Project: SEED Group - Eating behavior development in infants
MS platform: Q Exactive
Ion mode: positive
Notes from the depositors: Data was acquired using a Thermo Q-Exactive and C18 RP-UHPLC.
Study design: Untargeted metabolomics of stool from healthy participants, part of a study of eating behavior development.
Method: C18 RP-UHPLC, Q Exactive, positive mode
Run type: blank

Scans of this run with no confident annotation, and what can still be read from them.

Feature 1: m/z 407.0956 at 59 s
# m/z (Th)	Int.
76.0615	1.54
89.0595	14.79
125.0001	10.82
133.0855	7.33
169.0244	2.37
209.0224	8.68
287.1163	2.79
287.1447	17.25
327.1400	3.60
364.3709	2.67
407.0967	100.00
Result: Losses from the precursor: SO3 to 327.1400. Small ions: 169.0244 C6H5N2O4+, 89.0595 C4H9O2+. Commonly read as 89.0595 (polyethylene glycol unit), though other structures fit.

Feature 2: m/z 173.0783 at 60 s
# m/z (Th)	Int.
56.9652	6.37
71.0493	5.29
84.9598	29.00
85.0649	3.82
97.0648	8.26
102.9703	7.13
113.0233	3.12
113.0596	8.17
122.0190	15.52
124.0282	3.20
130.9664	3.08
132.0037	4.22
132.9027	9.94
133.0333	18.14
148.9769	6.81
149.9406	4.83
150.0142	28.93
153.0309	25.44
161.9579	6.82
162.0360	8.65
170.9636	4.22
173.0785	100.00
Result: Tentative composition C6H14NaO4+. This ion alone may not settle the call. Much of the strong signal is not assigned to this ion.

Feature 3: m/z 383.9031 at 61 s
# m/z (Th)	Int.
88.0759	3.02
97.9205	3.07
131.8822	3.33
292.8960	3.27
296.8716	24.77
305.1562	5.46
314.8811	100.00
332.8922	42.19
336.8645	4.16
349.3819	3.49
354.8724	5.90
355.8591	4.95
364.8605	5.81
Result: Reads as inorganic or metal-containing ion.

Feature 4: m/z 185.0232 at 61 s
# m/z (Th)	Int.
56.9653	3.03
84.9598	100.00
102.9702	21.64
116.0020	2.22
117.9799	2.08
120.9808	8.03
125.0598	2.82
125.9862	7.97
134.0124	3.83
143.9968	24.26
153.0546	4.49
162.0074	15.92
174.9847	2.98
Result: Likely calcium adduct ion: CaC5H9N2O3+.

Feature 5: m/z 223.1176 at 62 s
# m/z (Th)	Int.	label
56.9652	8.17
59.0497	4.21	C3H7O+
73.0287	100.00	C3H5O2+
84.9599	11.58
87.0441	7.40	C4H7O2+
89.0597	55.47	C4H9O2+
90.9768	3.27
103.0756	3.20
117.0545	6.51	C5H9O3+
133.0859	19.70
155.9743	6.37
167.9672	3.16
176.9807	50.68
177.9564	5.26
181.9862	3.04
182.9021	3.15
194.9910	8.69
195.1226	10.03	C8H19O5+
196.0287	3.93
199.9966	48.73
200.9721	8.40
206.0790	3.24
Result: Likely 2-[2-[2-(2-hydroxyethoxy)ethoxy]ethoxy]ethyl formate, O=COCCOCCOCCOCCO (C9H18O6, [M+H]+).
Ranked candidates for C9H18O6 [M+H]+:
70% 2-[2-[2-(2-hydroxyethoxy)ethoxy]ethoxy]ethyl formate, O=COCCOCCOCCOCCO
30% not listed

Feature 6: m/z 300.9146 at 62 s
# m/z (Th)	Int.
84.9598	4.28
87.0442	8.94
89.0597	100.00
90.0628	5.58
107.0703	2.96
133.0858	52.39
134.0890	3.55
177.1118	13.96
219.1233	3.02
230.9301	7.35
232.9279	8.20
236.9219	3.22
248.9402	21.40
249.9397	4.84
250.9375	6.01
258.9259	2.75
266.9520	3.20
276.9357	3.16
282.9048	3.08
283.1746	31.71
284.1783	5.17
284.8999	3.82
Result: Reads as inorganic or metal-containing ion.

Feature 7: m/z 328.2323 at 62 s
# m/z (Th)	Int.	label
87.0440	17.30	C4H7O2+
89.0598	75.68	C4H9O2+
99.0443	8.17	C5H7O2+
103.0389	100.00	C4H7O3+
103.0752	8.63	C5H11O2+
133.0859	44.63
147.0651	14.50	C6H11O4+
163.0958	3.99
177.1127	16.93
191.0912	10.10
232.9286	19.42
235.1182	4.56
250.9373	8.22
263.9045	10.49
283.1744	51.51	C12H27O7+
286.8866	3.63
293.1224	13.40
300.8834	3.90
304.8955	3.67
309.8901	3.54
314.8826	10.03
323.8867	3.96
Result: C14H34NO7+; most likely C14H30O7 as [M+NH4]+. No structure assigned. Class: Organooxygen compounds.
Ranked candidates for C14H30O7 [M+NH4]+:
38% CCOCCOCCOCCOCCOCCOCCO
4% CCC(O)COCCOCCOCCOCCOCCO
58% not listed

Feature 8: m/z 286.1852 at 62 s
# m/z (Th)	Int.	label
84.9596	5.84
87.0441	100.00	C4H7O2+
89.0597	8.50	C4H9O2+
103.0388	4.83	C4H7O3+
129.0524	6.71
131.0704	19.41	C6H11O3+
133.0857	4.57
219.1230	20.79	C10H19O5+
232.9284	5.20
237.1330	7.76	C10H21O6+
239.0259	8.02
240.0284	7.45
240.9150	5.65
244.9356	14.88
245.9095	9.41
249.9025	5.00
254.9157	11.72
258.9081	15.06
259.9078	6.14
263.9027	15.30
267.9134	5.77
268.9126	10.27
Result: C11H28NO7+; most likely C11H24O7 as [M+NH4]+. No structure assigned. This scan alone may not settle the call.
